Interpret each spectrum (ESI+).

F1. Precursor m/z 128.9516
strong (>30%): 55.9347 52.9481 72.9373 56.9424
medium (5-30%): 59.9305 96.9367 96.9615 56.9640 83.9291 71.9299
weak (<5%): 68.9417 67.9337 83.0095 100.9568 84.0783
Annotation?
Likely inorganic or metal-containing ion.

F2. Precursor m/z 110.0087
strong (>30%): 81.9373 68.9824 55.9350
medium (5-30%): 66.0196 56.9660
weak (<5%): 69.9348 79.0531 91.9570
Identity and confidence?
Likely inorganic or metal-containing ion.

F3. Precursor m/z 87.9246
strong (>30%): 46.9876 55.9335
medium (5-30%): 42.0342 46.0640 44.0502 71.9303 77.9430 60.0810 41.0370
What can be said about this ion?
Likely inorganic or metal-containing ion.

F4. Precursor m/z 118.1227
strong (>30%): 59.0734 58.0658 [C3H8N+ (C3H8O lost)] 44.0502 [C2H6N+ (C4H10O lost)]
medium (5-30%): 72.0808 [C4H10N+ (C2H6O lost)] 100.1121 [C6H14N+ (H2O lost)] 72.9374 118.1230 [C6H16NO+ (precursor)] 45.0341 [C2H5O+ (C4H11N lost)] 74.0967 [C4H12N+ (C2H4O lost)] 71.9300 55.0549 [C4H7+ (C2H9NO lost)]
weak (<5%): 46.0657 [C2H8N+ (C4H8O lost)] 67.9355 90.0908 42.0340 73.9367 88.9323 60.9863
What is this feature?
[M+H]+ of C6H15NO, probably N,N-Diethylethanolamine, CCN(CC)CCO. Class: Organonitrogen compounds.
Possible structures for C6H15NO [M+H]+ (probability): N,N-Diethylethanolamine, CCN(CC)CCO, p=79%; other, p=21%

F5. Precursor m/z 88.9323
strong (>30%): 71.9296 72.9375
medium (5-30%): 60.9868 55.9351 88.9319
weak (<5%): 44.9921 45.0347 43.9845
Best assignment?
Likely inorganic or metal-containing ion.

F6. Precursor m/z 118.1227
strong (>30%): 59.0732 58.0654 [C3H8N+ (C3H8O lost)] 44.0502 [C2H6N+ (C4H10O lost)] 72.0813 [C4H10N+ (C2H6O lost)]
medium (5-30%): 100.1124 [C6H14N+ (H2O lost)] 45.0341 [C2H5O+ (C4H11N lost)] 72.9377 118.1219 [C6H16NO+ (precursor)] 74.0967 [C4H12N+ (C2H4O lost)] 71.9294
weak (<5%): 46.0652 [C2H8N+ (C4H8O lost)] 70.0646 91.0538
What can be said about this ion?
[M+H]+ of C6H15NO, probably N,N-Diethylethanolamine, CCN(CC)CCO. Class: Organonitrogen compounds.
Possible structures for C6H15NO [M+H]+ (probability): N,N-Diethylethanolamine, CCN(CC)CCO, p=80%; other, p=20%

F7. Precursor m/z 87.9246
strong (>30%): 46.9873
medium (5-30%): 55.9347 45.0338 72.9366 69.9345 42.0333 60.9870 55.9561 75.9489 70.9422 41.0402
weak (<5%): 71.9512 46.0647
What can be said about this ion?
Likely inorganic or metal-containing ion.

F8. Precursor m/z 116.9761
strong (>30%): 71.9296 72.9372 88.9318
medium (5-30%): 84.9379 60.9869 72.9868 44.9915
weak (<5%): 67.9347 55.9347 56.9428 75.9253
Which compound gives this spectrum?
Likely inorganic or metal-containing ion.

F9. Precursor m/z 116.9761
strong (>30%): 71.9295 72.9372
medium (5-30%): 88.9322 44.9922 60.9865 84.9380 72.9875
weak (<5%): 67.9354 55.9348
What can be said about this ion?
Likely inorganic or metal-containing ion.

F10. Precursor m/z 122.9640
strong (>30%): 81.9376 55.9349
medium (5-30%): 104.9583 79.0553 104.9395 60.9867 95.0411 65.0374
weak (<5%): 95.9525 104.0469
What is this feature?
Likely inorganic or metal-containing ion.

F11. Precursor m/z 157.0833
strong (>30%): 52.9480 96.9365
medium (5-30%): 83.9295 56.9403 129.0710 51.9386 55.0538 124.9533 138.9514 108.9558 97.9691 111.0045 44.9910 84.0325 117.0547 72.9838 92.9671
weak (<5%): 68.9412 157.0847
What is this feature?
Likely inorganic or metal-containing ion.

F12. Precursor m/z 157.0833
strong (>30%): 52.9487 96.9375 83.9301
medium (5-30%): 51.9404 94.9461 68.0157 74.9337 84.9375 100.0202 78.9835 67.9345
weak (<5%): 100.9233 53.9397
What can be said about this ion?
Likely inorganic or metal-containing ion.

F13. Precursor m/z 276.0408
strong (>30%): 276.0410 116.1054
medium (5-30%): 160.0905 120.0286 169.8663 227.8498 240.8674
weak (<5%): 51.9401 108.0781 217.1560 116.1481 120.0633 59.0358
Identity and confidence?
Best ion formula, uncertain: C10H11N3NaO3S+.

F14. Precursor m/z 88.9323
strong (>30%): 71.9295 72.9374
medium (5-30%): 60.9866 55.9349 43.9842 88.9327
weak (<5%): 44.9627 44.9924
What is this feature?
Likely inorganic or metal-containing ion.

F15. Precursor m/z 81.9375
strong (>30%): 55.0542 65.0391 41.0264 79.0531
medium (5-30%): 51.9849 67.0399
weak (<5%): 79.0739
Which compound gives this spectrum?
No formula scored well. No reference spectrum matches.

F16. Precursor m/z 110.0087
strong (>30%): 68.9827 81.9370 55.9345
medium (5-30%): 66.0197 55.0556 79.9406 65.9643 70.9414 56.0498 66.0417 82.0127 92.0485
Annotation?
Likely inorganic or metal-containing ion.

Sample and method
Sample origin: Homo sapiens
MS platform: 6545 Q-TOF LC/MS
Study: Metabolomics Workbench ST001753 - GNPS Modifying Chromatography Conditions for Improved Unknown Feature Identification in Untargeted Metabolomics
